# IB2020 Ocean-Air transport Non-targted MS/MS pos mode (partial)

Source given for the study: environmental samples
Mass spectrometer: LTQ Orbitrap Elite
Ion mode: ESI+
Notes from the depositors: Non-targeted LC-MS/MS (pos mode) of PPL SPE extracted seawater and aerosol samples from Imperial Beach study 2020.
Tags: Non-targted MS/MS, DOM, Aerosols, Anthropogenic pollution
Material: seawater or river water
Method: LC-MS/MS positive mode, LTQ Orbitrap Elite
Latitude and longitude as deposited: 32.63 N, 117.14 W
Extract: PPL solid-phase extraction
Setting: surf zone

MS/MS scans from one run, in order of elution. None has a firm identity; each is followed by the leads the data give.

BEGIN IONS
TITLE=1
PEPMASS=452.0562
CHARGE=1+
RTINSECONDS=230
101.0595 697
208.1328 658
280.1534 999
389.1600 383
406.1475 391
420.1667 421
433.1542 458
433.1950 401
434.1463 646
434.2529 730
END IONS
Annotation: Fragments with one fitting formula: 101.0595 C5H9O2+.

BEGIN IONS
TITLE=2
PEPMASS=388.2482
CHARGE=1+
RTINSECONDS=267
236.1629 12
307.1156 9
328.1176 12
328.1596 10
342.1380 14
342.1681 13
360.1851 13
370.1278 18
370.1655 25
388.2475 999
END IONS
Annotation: No annotation.

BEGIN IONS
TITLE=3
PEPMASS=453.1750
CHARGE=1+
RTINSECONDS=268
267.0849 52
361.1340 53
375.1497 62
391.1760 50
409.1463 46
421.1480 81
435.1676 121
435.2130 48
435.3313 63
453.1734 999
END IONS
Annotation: Best ion formula, uncertain: C22H29O10+. A better scan would help confirm this.

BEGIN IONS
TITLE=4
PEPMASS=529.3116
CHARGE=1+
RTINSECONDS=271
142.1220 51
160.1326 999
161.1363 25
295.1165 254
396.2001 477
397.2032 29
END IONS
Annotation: Fragments with one fitting formula: 160.1326 C8H18NO2+, 142.1220 C8H16NO+.

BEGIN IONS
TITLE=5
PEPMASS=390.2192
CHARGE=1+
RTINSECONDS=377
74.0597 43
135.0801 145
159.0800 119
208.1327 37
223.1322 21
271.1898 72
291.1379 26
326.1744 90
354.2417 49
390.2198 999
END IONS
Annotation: Losses from the precursor: HCl to 354.2417. Fragments with one fitting formula: 135.0801 C9H11O+, 74.0597 C3H8NO+. Tentative formulas, best first: C22H33NO3P+ (69% of fragment height).

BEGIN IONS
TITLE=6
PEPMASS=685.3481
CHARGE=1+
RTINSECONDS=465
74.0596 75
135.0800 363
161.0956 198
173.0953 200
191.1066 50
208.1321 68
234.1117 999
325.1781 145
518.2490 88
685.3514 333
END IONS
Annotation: C40H49N2O8+; most likely C40H48N2O8 as [M+H]+. No structure assigned.
Annotated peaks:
- 685.3514 precursor
- 325.1781 C21H25O3+
- 234.1117 C13H16NO3+
- 208.1321 C12H18NO2+
- 191.1066 C12H15O2+
- 173.0953 C12H13O+
- 161.0956 C11H13O+
- 135.0800 C9H11O+
- 74.0596 C3H8NO+
Structure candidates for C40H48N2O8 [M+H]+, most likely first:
- CC(C)(c1ccc(OCC(O)CN)cc1)c1ccc(OCC(O)COc2ccc(C(C)(C)c3ccc(OCC4CNC(=O)O4)cc3)cc2)cc1 (in silico) 15%
- none of these 85%

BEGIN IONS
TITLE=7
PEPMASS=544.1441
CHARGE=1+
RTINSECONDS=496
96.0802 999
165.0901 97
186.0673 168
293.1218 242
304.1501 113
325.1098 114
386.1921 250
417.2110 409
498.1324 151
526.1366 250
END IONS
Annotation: Fragments with one fitting formula: 96.0802 C6H10N+.

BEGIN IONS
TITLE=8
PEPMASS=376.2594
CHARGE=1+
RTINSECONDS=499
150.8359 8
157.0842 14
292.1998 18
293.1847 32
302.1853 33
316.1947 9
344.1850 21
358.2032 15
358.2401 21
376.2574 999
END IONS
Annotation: Tentatively CC(C)(C)C(=O)Nc1cc(NC(=O)C(C)(C)C)cc(NC(=O)C(C)(C)C)c1 (C21H33N3O3, [M+H]+).

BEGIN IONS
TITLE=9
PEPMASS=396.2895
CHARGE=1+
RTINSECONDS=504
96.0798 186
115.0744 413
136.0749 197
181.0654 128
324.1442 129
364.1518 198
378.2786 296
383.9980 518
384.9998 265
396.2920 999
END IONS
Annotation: Best ion formula, uncertain: C26H38NO2+. This ion alone may not settle the call.

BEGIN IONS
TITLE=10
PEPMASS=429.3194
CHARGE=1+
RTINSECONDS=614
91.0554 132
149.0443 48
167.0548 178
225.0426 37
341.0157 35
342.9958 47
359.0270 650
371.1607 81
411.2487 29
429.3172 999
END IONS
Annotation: Likely siloxane background ion.

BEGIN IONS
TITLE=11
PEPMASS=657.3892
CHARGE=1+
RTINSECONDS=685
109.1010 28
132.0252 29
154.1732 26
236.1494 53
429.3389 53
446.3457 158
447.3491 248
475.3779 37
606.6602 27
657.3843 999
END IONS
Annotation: Fragments with one fitting formula: 109.1010 C8H13+.
